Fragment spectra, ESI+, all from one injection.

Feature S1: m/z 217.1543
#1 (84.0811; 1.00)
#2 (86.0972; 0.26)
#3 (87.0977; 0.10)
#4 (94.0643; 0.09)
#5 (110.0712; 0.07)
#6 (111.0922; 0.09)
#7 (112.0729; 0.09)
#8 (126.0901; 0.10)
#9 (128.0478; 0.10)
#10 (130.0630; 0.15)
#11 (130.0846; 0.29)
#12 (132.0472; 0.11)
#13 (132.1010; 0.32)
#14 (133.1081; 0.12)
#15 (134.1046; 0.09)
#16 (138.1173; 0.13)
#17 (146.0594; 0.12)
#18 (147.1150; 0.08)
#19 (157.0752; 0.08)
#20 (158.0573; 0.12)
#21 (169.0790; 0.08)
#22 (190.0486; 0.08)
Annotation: C10H21N2O3+; most likely C10H20N2O3 as [M+H]+. No structure assigned. Eluted at 0.4 min.
Ranked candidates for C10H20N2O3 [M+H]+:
Lys-C4:0, CCCC(=O)NC(CCCCN)C(=O)O, p=0.16
not listed, p=0.84
Peak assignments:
132.1010 C6H14NO2+
130.0846 C6H12NO2+
126.0901 C7H12NO+
111.0922 C6H11N2+
94.0643 C6H8N+
86.0972 C5H12N+
84.0811 C5H10N+

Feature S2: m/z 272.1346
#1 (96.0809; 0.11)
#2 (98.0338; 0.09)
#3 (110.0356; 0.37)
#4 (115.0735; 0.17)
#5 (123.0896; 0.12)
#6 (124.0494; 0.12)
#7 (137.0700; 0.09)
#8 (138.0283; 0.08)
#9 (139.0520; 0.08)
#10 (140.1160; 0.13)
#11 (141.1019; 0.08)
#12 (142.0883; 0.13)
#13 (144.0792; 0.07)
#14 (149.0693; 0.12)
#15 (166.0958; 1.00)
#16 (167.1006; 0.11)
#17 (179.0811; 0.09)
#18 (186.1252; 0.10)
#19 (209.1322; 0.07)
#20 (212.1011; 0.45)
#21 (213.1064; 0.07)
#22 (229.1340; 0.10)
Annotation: Tentative composition C10H18N5O4+. Eluted at 0.4 min.
Peak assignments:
212.1011 C9H14N3O3+
179.0811 C9H11N2O2+
166.0958 C8H12N3O+
149.0693 C8H9N2O+
141.1019 C7H13N2O+
140.1160 C7H14N3+
138.0283 C5H4N3O2+
137.0700 C7H9N2O+
124.0494 C5H6N3O+
123.0896 C7H11N2+
98.0338 C3H4N3O+
96.0809 C6H10N+

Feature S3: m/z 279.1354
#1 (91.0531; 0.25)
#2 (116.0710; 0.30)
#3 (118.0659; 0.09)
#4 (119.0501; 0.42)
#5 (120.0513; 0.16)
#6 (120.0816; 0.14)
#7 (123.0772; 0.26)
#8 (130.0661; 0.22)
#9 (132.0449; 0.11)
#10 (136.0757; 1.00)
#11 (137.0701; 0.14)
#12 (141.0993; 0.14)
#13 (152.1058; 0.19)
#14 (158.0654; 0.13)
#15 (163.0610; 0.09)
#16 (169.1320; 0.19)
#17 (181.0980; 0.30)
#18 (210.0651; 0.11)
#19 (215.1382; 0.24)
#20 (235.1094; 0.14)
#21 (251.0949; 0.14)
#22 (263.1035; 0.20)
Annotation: C14H19N2O4+; most likely C14H18N2O4 as [M+H]+. No structure assigned. This scan alone may not settle the call. Eluted at 0.6 min.
Peak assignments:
263.1035 C13H15N2O4+
235.1094 C12H15N2O3+
181.0980 C9H13N2O2+
152.1058 C9H14NO+
137.0701 C7H9N2O+
136.0757 C8H10NO+
132.0449 C8H6NO+
130.0661 C9H8N+
123.0772 C3H11N2O3+
120.0816 C8H10N+
119.0501 C8H7O+
118.0659 C8H8N+
116.0710 C5H10NO2+
91.0531 C7H7+

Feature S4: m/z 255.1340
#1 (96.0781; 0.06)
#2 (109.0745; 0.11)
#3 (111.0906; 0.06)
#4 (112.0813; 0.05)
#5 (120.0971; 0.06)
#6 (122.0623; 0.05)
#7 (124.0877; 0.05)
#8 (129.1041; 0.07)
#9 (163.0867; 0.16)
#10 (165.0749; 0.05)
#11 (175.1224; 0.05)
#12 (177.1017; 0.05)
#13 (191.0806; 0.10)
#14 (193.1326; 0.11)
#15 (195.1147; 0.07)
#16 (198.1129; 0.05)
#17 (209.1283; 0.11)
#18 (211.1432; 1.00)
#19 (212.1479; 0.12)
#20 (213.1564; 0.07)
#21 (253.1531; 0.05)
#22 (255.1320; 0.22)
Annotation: Ranked ion formulas (unconfirmed): C12H19N2O4+ 0.38; C10H24O5P+ 0.18. Losses from the precursor: CO2 to 211.1432, CH2O2 to 209.1283. Eluted at 0.6 min.

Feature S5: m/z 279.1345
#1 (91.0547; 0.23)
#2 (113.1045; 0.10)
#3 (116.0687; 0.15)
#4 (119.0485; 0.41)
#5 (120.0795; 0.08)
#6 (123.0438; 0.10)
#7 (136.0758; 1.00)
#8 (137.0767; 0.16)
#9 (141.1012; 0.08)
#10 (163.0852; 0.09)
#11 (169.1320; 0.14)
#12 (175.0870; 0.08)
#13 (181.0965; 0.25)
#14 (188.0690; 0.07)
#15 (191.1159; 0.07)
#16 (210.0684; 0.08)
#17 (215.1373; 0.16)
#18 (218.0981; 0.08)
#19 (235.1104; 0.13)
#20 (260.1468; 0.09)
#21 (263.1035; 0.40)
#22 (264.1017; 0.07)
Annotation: C14H19N2O4+; most likely C14H18N2O4 as [M+H]+. No structure assigned. This scan alone may not settle the call. Eluted at 0.6 min.
Peak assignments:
263.1035 C13H15N2O4+
191.1159 C11H15N2O+
188.0690 C11H10NO2+
181.0965 C9H13N2O2+
175.0870 C10H11N2O+
163.0852 C9H11N2O+
141.1012 C7H13N2O+
136.0758 C8H10NO+
123.0438 C7H7O2+
120.0795 C8H10N+
119.0485 C8H7O+
116.0687 C5H10NO2+
91.0547 C7H7+

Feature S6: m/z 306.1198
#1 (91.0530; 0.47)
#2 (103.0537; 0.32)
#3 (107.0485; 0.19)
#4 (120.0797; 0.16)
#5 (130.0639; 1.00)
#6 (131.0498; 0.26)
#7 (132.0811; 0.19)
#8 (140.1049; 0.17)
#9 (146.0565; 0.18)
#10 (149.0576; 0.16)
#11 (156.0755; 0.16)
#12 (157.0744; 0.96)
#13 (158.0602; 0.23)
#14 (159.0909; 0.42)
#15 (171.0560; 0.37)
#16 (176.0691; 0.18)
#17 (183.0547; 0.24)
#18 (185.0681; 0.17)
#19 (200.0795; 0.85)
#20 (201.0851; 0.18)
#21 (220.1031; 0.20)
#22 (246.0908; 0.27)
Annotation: Unknown. Eluted at 0.6 min.

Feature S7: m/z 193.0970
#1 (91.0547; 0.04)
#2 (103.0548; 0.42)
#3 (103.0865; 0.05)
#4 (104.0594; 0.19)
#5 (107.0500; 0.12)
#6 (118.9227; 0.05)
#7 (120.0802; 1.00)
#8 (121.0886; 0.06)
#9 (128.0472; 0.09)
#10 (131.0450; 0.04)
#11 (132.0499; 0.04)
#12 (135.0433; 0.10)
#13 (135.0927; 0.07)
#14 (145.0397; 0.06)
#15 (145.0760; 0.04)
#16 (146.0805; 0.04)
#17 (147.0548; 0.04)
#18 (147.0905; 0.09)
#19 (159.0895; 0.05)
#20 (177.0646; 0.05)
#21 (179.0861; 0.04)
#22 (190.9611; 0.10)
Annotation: C10H13N2O2+; most likely C10H12N2O2 as [M+H]+. No structure assigned. Eluted at 0.7 min.
Ranked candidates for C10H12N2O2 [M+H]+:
2-(aminomethylideneamino)-3-phenylpropanoic acid, NC=NC(Cc1ccccc1)C(=O)O, p=0.25
2-amino-N-formyl-3-phenylpropanamide, NC(Cc1ccccc1)C(=O)NC=O, p=0.03
not listed, p=0.72
Peak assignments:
177.0646 C9H9N2O2+
147.0905 C9H11N2+
145.0760 C9H9N2+
145.0397 C8H5N2O+
135.0927 C8H11N2+
135.0433 C8H7O2+
128.0472 C9H6N+
120.0802 C8H10N+
107.0500 C7H7O+
103.0548 C8H7+
91.0547 C7H7+

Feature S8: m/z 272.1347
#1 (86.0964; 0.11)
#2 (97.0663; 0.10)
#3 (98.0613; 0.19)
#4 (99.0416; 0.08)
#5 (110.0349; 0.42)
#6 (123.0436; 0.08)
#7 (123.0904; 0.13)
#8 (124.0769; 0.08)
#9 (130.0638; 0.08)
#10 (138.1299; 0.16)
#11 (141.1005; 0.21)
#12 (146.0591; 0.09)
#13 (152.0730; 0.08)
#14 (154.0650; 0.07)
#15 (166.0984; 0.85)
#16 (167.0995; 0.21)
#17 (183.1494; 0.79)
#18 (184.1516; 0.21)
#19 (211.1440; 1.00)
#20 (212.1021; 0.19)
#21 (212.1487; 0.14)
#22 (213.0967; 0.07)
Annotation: Small ions: 124.0769 C7H10NO+, 98.0613 C5H8NO+, 86.0964 C5H12N+. Eluted at 0.8 min.

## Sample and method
Organism or sample type: Mus musculus
Acquired on: impact
Study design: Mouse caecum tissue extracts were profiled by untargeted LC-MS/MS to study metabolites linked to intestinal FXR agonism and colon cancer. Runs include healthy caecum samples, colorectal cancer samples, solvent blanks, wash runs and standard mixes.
This injection: method: C18 RP-UHPLC, Bruker Maxis Impact, positive ESI; extract: methanol-water (1:1); material: caecum tissue; health: healthy
Project: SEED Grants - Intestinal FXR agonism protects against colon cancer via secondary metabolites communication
Tags: SEED Grants, Mouse, GNPS, Metabolomics
